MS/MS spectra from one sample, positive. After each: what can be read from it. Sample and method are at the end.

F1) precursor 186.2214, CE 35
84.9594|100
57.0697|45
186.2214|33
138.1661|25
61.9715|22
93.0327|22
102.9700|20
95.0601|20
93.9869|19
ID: Composition C12H28N+; not identified further. A better scan would help confirm this. Much of the strong signal is not assigned to this ion. Observed at 873 s.

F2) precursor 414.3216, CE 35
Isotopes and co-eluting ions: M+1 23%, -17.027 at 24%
271.1537|100 = C14H23O5+
121.0643|58 = C8H9O+
89.0595|56
277.8705|34
343.9194|34
377.8181|33
92.9166|29
ID: Ion formula probably C23H44NO5+. Confidence 0.79. Observed at 874 s.

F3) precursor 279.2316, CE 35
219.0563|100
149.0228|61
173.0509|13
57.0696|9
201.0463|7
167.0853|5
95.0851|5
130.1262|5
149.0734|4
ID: Composition C18H31O2+; not identified further. A better scan would help confirm this. Much of the strong signal is not assigned to this ion. The spectrum may be mixed. Observed at 875 s.

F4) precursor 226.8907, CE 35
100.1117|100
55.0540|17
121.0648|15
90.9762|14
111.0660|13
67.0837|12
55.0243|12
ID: Formula: undetermined. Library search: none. The spectrum may be mixed. Observed at 877 s.

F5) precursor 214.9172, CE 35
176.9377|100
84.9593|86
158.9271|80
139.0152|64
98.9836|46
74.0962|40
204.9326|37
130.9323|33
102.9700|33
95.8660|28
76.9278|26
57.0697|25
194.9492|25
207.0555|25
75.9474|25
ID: Reads as inorganic or metal-containing ion. Confidence 0.80. Observed at 880 s.

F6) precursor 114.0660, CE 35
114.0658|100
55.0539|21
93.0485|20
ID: Ion formula probably C4H8N3O+. A better scan would help confirm this. The spectrum may be mixed. Observed at 880 s.

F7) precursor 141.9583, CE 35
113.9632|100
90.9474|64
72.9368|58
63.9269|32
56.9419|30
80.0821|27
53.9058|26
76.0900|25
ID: Reads as inorganic or metal-containing ion. Confidence 0.65. Observed at 881 s.

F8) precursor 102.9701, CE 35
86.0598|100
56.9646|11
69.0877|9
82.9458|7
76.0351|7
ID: Neutral losses: CH2O2 to 56.9646. Formula: undetermined. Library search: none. Observed at 881 s.

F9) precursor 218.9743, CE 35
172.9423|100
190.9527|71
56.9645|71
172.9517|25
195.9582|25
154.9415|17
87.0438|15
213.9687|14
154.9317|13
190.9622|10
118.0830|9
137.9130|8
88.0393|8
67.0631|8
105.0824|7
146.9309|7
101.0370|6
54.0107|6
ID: Reads as inorganic or metal-containing ion. Confidence 0.80. Observed at 883 s.

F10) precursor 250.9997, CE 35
98.9838|100
59.0489|89 = C3H7O+
193.0416|12
227.8864|11
58.9807|11
60.9750|10
73.0339|10
ID: [M+H]+ of C6H13Cl2O4P; best candidate, uncertain: Bis-(1-chloro-2-propyl) phosphate, CC(CCl)OP(=O)(O)OC(C)CCl. Confidence 0.63. The spectrum may be mixed. Observed at 884 s.
Possible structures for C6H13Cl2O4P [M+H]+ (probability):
- Bis-(1-chloro-2-propyl) phosphate, CC(CCl)OP(=O)(O)OC(C)CCl (63%)
- other (37%)

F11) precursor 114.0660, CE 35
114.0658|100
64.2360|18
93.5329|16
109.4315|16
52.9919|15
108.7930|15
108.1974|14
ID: Ion formula probably C4H8N3O+. A better scan would help confirm this. Observed at 884 s.

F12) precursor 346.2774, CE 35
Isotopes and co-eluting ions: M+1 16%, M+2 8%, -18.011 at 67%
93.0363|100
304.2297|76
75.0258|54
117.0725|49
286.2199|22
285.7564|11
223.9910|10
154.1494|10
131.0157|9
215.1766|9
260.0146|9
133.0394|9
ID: Neutral losses: C3H6 to 304.2297. Tentative formulas, best first: C19H40NO2S+ (score 0.22, explains 69%). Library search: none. Observed at 885 s.

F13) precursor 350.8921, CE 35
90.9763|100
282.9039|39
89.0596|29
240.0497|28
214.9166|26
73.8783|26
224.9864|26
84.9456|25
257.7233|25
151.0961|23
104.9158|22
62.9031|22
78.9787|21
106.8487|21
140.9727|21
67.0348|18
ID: Reads as inorganic or metal-containing ion. Confidence 0.65. Observed at 888 s.

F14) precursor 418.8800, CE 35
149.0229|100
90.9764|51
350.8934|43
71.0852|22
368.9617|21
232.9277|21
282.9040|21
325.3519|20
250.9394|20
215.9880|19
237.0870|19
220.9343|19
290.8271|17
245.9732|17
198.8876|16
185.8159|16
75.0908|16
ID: Reads as inorganic or metal-containing ion. Confidence 0.65. Observed at 888 s.

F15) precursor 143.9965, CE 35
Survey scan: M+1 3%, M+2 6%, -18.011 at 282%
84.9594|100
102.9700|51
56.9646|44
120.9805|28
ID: Reads as inorganic or metal-containing ion. Confidence 0.80. Observed at 889 s.

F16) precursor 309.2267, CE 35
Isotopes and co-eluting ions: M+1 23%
59.0489|100 = C3H7O+
209.9720|19
94.9326|18
141.1167|17
155.1738|15
151.8648|14
ID: [M+H]+ of C15H32O6; best candidate, uncertain: PPG (5), CC(O)COC(C)COC(C)COC(C)COC(C)CO. Confidence 0.65. Observed at 890 s.
Possible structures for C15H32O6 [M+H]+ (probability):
- PPG (5), CC(O)COC(C)COC(C)COC(C)COC(C)CO (65%)
- other (35%)

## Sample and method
MS platform: Obitrap ID-X Tribrid
Method: HILIC, positive ESI, metabolomics
Run type: blank
Data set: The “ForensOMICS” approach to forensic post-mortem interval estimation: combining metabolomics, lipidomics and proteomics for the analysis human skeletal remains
